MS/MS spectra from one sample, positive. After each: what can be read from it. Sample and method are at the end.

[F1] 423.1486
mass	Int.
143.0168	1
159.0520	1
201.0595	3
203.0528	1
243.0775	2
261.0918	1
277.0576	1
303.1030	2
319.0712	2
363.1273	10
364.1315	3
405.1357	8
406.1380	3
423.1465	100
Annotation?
Best ion formula, uncertain: C15H28NaO12+. This ion alone may not settle the call. Retention 0.2 min.
Peak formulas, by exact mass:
- 201.0595 = C5H13O8+
- 203.0528 = C6H12NaO6+
- 405.1357 = C15H26NaO11+ (loss of H2O)
- 423.1465 = C15H28NaO12+ precursor

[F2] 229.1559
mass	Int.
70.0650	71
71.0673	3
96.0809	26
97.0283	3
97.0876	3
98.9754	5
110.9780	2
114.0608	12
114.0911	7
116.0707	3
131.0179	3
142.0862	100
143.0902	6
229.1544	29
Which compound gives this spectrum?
[M]+ of C11H21N2O3; best candidate, uncertain: Tmap, CC(C(=O)N1CCCC1C(=O)[O-])[N+](C)(C)C. Retention 0.3 min.
Chance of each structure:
- Tmap, CC(C(=O)N1CCCC1C(=O)[O-])[N+](C)(C)C as [M]+, p=0.62
- C[N+](C)(C)CCC(=O)N1CCCC1C(=O)O as [M]+ (in silico), p=0.03
- not listed, p=0.35
Peak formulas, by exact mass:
- 70.0650 = C4H8N+
- 96.0809 = C6H10N+
- 114.0911 = C6H12NO+
- 142.0862 = C7H12NO2+ (loss of C4H9NO)
- 229.1544 = C11H21N2O3+ precursor

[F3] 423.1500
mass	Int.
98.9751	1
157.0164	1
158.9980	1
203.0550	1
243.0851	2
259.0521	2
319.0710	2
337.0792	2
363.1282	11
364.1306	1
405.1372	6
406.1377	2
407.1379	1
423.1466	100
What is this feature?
Ion C15H28NaO12+, likely [M+Na]+ of C15H28O12; structure open. This ion alone may not settle the call. Retention 0.3 min.
Peak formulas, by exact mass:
- 203.0550 = C8H11O6+
- 363.1282 = C15H23O10+ (loss of H5NaO2)
- 405.1372 = C15H26NaO11+ (loss of H2O)
- 423.1466 = C15H28NaO12+ precursor

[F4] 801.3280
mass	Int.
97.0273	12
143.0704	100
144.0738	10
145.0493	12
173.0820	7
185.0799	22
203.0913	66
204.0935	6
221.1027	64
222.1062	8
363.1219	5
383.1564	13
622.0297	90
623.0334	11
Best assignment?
Fragments with one fitting formula: 173.0820 C9H9N4+, 143.0704 C7H11O3+. Formula: undetermined. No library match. Retention 0.3 min.

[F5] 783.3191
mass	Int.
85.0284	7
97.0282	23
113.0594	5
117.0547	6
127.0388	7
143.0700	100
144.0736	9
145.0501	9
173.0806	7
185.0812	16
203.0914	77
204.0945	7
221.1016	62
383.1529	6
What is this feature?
Fragments with one fitting formula: 143.0700 C7H11O3+, 127.0388 C6H7O3+, 117.0547 C5H9O3+, 113.0594 C6H9O2+, 97.0282 C5H5O2+, 85.0284 C4H5O2+. Formula: undetermined. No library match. Retention 0.4 min.

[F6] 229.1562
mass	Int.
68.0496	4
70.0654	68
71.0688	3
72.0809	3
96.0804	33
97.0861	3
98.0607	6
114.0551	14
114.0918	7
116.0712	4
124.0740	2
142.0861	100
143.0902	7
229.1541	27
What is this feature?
[M]+ of C11H21N2O3; best candidate, uncertain: Tmap, CC(C(=O)N1CCCC1C(=O)[O-])[N+](C)(C)C. Retention 0.4 min.
Chance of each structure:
- Tmap, CC(C(=O)N1CCCC1C(=O)[O-])[N+](C)(C)C as [M]+, p=0.66
- C[N+](C)(C)CCC(=O)N1CCCC1C(=O)O as [M]+ (in silico), p=0.03
- not listed, p=0.31
Peak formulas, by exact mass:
- 70.0654 = C4H8N+
- 96.0804 = C6H10N+
- 98.0607 = C5H8NO+
- 114.0551 = C5H8NO2+
- 114.0918 = C6H12NO+
- 142.0861 = C7H12NO2+ (loss of C4H9NO)
- 229.1541 = C11H21N2O3+ precursor

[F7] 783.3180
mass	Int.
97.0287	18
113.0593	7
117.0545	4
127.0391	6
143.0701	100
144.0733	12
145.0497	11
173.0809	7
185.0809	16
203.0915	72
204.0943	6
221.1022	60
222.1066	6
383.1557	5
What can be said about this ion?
Fragments with one fitting formula: 143.0701 C7H11O3+, 127.0391 C6H7O3+, 97.0287 C5H5O2+. Formula: undetermined. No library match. Retention 0.4 min.

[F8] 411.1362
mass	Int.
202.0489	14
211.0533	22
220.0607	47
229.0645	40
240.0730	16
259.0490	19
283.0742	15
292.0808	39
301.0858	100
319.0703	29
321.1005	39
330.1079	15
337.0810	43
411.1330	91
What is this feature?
Formula: undetermined. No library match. Retention 0.4 min.

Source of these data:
Species: Homo sapiens
Instrument: maXis
Preparation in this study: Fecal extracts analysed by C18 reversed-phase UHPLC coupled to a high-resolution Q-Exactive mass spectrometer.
Material: feces
Clinical group: Crohn's disease
Study: IBD Severity Part 2 Human Samples
Tags: Human, IBD, Fecal, Serum
